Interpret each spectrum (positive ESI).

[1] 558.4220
{"peakList": [[99.0805, 5, "C6H11O+"], [101.0962, 4, "C6H13O+"], [115.0754, 12, "C6H11O2+"], [117.0910, 100, "C6H13O2+"], [118.0944, 7], [175.1329, 42, "C9H19O3+"], [176.1364, 4], [233.1748, 14, "C12H25O4+"], [291.2161, 4], [447.3467, 8]]}
What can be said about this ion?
[M+NH4]+ of C27H56O10; best candidate, uncertain: PPG (9), CC(O)COC(C)COC(C)COC(C)COC(C)COC(C)COC(C)COC(C)COC(C)CO. Likely class: Organooxygen compounds. Confidence 0.67. RT 8.4 min.
Possible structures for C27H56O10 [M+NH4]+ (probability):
- PPG (9), CC(O)COC(C)COC(C)COC(C)COC(C)COC(C)COC(C)COC(C)COC(C)CO (0.67)
- something else (0.33)

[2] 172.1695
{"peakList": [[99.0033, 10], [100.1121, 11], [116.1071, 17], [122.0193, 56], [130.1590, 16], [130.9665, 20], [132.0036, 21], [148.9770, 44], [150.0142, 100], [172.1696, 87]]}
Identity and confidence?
Best ion formula, uncertain: C10H22NO+. Some main peaks are unassigned, so the spectrum may be mixed. RT 8.4 min.

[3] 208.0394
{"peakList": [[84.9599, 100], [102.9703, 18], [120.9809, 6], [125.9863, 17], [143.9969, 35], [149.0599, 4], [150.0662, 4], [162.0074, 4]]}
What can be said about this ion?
Reads as calcium adduct ion (CaC7H10N3O2+). Confidence 0.80. RT 8.4 min.

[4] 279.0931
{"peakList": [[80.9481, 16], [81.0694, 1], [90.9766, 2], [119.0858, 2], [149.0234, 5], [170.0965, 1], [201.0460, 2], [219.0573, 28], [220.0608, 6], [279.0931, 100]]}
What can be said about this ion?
Ion formula C18H16OP+; adduct and structure open. RT 8.4 min.

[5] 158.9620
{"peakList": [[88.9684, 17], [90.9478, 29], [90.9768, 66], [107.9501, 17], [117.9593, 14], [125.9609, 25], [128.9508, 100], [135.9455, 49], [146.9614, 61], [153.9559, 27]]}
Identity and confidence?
Likely inorganic or metal-containing ion. Confidence 0.80. RT 8.5 min.

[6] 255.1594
{"peakList": [[109.1013, 17, "C8H13+ (C6H10O4 lost)"], [139.0753, 11, "C8H11O2+ (C6H12O2 lost)"], [149.1325, 11, "C11H17+ (C3H6O4 lost)"], [151.1479, 10, "C11H19+ (C3H4O4 lost)"], [167.1432, 9, "C11H19O+ (C3H4O3 lost)"], [195.1380, 100, "C12H19O2+ (C2H4O2 lost)"], [196.1414, 21], [204.9339, 7], [232.9283, 19], [250.9381, 10]]}
Best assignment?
Likely formula C14H22O4 ([M+H]+, ion C14H23O4+). Confidence 0.89. RT 8.5 min.

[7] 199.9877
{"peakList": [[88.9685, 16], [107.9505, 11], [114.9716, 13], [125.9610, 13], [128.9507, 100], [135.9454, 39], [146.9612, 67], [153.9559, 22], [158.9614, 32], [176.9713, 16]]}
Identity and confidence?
Likely inorganic or metal-containing ion. Confidence 0.80. RT 8.5 min.

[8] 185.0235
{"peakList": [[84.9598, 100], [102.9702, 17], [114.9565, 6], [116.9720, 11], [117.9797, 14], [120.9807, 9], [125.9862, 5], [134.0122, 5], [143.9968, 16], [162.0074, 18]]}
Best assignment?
Reads as calcium adduct ion (CaC5H9N2O3+). Confidence 0.93. RT 8.5 min.

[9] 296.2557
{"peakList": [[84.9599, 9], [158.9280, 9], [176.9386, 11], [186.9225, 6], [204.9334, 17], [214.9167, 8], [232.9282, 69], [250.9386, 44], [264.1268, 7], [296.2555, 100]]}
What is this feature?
Likely inorganic or metal-containing ion. Confidence 0.80. RT 8.7 min.

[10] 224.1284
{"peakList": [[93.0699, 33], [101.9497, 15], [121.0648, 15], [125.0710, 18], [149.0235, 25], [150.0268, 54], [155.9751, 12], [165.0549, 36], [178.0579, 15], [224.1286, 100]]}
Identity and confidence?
Best ion formula, uncertain: C12H18NO3+. RT 8.8 min.

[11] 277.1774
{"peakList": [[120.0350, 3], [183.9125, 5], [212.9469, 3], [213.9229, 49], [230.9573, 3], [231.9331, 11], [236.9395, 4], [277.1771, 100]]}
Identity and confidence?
Ion formula C15H26NaO3+; adduct and structure open. This ion alone may not settle the call. RT 8.8 min.

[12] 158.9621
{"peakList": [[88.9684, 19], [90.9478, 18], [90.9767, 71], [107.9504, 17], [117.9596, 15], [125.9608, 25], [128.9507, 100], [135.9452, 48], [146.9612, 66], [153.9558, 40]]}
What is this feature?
Likely inorganic or metal-containing ion. Confidence 0.80. RT 8.8 min.

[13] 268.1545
{"peakList": [[90.9766, 100], [93.0701, 29, "C7H9+ (C7H13NO4 lost)"], [95.0856, 75, "C7H11+ (C7H11NO4 lost)"], [99.0802, 79, "C6H11O+ (C8H11NO3 lost)"], [121.1013, 28, "C9H13+ (C5H9NO4 lost)"], [123.1163, 35, "C9H15+ (C5H7NO4 lost)"], [177.0551, 32], [228.2330, 29], [251.1062, 38], [251.2015, 36]]}
What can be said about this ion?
Best ion formula, uncertain: C14H22NO4+. This scan alone may not settle the call. Confidence 0.72. RT 8.9 min.
Possible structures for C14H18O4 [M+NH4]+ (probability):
- 2-O-tert-butyl 1-O-ethyl benzene-1,2-dicarboxylate, CCOC(=O)c1ccccc1C(=O)OC(C)(C)C (0.08)
- 1-O-ethyl 2-O-(2-methylpropyl) benzene-1,2-dicarboxylate, CCOC(=O)c1ccccc1C(=O)OCC(C)C (0.03)
- something else (0.89)

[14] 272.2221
{"peakList": [[95.0855, 19, "C7H11+ (C8H19NO3 lost)"], [100.0758, 13, "C5H10NO+ (C10H20O2 lost)"], [109.1012, 13, "C8H13+ (C7H17NO3 lost)"], [135.1170, 13, "C10H15+ (C5H15NO3 lost)"], [191.1795, 11, "C14H23+ (CH7NO3 lost)"], [208.2059, 17, "C14H26N+ (CH2O2 + H2O lost)"], [254.2115, 100, "C15H28NO2+ (H2O lost)"], [254.2478, 91], [255.2148, 22], [255.2506, 23]]}
What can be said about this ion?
[M+H]+ of C15H29NO3; a weak lead is Gly-C13:0, CCCCCCCCCCCCC(=O)NCC(=O)O or something close to it. Confidence 0.53. RT 8.9 min.

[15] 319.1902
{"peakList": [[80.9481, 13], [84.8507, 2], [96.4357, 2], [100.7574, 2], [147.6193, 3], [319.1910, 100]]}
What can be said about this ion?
Ion formula C19H27O4+; adduct and structure open. This scan alone may not settle the call. RT 8.9 min.

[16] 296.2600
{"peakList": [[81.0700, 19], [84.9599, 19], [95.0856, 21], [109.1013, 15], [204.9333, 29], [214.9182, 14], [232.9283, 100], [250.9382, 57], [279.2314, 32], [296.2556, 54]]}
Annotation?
Likely inorganic or metal-containing ion. Confidence 0.80. RT 8.9 min.

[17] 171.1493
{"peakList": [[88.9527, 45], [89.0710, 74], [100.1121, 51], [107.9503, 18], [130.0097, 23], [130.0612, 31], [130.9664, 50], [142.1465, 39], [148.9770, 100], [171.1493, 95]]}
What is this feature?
Likely formula C9H18N2O ([M+H]+, ion C9H19N2O+). Some main peaks are unassigned, so the spectrum may be mixed. RT 8.9 min.

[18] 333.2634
{"peakList": [[81.0701, 56, "C6H9+"], [95.0855, 52, "C7H11+"], [109.1012, 33, "C8H13+"], [113.0963, 31, "C7H13O+"], [121.1013, 23, "C9H13+"], [127.1112, 24, "C8H15O+"], [133.1015, 21, "C10H13+"], [135.1165, 24, "C10H15+ (C8H22O5 lost)"], [279.2316, 100, "C18H31O2+ (3 H2O lost)"], [280.2347, 33]]}
What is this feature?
Likely formula C18H36O5 ([M+H]+, ion C18H37O5+). Likely class: Fatty Acyls. Confidence 0.98. RT 8.9 min.
Possible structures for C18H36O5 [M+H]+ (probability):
- 9,11,12-trihydroxyoctadecanoic acid, CCCCCCC(O)C(O)CC(O)CCCCCCCC(=O)O (0.09)
- 10,11,12-trihydroxyoctadecanoic acid, CCCCCCC(O)C(O)C(O)CCCCCCCCC(=O)O (0.06)
- 9,10,12-trihydroxyoctadecanoic acid, CCCCCCC(O)CC(O)C(O)CCCCCCCC(=O)O (0.05)
- something else (0.80)

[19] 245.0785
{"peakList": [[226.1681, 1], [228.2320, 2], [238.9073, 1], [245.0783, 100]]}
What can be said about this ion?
Best ion formula, uncertain: C12H14NaO4+. RT 8.9 min.

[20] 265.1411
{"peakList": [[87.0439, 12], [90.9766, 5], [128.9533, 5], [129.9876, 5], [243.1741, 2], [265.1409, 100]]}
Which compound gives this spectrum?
Best ion formula, uncertain: C13H22NaO4+. This ion alone may not settle the call. RT 8.9 min.

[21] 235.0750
{"peakList": [[95.0493, 4], [105.0335, 100, "C7H5O+ (C9H6O lost)"], [106.0370, 5], [152.9476, 6], [170.9579, 14], [177.0544, 26], [179.1069, 6], [181.7800, 3], [195.0870, 3], [235.0757, 36, "precursor"]]}
Best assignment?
Best ion formula, uncertain: C16H11O2+. Confidence 0.80. RT 9.0 min.

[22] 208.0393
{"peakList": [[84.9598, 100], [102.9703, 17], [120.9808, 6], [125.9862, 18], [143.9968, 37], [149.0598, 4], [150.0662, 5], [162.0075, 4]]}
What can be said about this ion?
Reads as calcium adduct ion (CaC7H10N3O2+). Confidence 0.80. RT 9.0 min.

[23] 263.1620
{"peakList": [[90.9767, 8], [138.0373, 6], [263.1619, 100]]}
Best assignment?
Ion formula C14H24NaO3+; adduct and structure open. This ion alone may not settle the call. RT 9.0 min.

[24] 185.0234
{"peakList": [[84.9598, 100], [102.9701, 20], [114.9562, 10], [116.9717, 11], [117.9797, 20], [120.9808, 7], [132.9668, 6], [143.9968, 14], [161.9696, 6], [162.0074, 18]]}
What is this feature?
Likely inorganic or metal-containing ion. Confidence 0.80. RT 9.1 min.

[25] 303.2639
{"peakList": [[90.9766, 11], [95.0854, 3], [163.1477, 4, "C12H19+ (C4H16N2O3 lost)"], [180.1747, 10], [181.1591, 4], [226.1803, 100, "C13H24NO2+ (C3H11NO lost)"], [227.1837, 17], [258.2063, 11, "C14H28NO3+ (C2H7N lost)"], [259.1898, 12], [263.1617, 7]]}
Which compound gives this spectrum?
[M+NH4]+ of C16H31NO3; a weak lead is Gly-C14:0, CCCCCCCCCCCCCC(=O)NCC(=O)O or something close to it. Confidence 0.53. RT 9.1 min.
Possible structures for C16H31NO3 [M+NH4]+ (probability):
- Gly-C14:0, CCCCCCCCCCCCCC(=O)NCC(=O)O (0.09)
- CC(C)NC(=O)CCCCCCCCCCCC(=O)O (in silico) (0.03)
- something else (0.88)

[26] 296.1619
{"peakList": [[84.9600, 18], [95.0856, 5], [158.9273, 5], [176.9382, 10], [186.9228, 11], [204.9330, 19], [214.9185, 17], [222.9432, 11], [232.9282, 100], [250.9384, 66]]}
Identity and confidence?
Likely inorganic or metal-containing ion. This scan alone may not settle the call. Confidence 0.68. RT 9.1 min.

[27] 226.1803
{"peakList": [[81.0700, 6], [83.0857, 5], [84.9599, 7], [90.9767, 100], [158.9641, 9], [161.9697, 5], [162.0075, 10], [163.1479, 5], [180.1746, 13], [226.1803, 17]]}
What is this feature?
Ion formula C13H24NO2+; adduct and structure open. This scan alone may not settle the call. Some main peaks are unassigned, so the spectrum may be mixed. RT 9.1 min.

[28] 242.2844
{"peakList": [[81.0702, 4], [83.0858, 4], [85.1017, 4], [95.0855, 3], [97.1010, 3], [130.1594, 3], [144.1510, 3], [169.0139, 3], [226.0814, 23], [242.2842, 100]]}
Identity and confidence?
Ion formula C16H36N+; adduct and structure open. RT 9.2 min.

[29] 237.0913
{"peakList": [[91.0541, 3, "C7H7+ (C9H6O2 lost)"], [107.9668, 3], [116.0277, 2], [179.0690, 2], [209.0595, 40, "C14H9O2+ (C2H4 lost)"], [210.0626, 7], [213.9225, 8], [219.0807, 3, "C16H11O+ (H2O lost)"], [220.0865, 2], [237.0910, 100, "precursor"]]}
Best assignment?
Likely formula C16H12O2 ([M+H]+, ion C16H13O2+). Confidence 0.73. RT 9.2 min.
Possible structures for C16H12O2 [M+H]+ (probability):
- 1-prop-2-enylxanthen-9-one, C=CCc1cccc2oc3ccccc3c(=O)c12 (0.25)
- 2-Ethylanthraquinone, CCc1ccc2c(c1)C(=O)c1ccccc1C2=O (0.22)
- 4-prop-2-enylxanthen-9-one, C=CCc1cccc2c(=O)c3ccccc3oc12 (0.10)
- something else (0.43)

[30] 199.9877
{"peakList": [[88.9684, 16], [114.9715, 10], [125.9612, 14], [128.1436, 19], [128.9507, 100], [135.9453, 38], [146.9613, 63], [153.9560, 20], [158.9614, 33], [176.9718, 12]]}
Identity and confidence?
Likely inorganic or metal-containing ion. Confidence 0.80. RT 9.2 min.

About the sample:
Instrument: Q Exactive
Method: positive mode
Run type: blank
Title: Marine DOM Hawaii K-Bay Survey
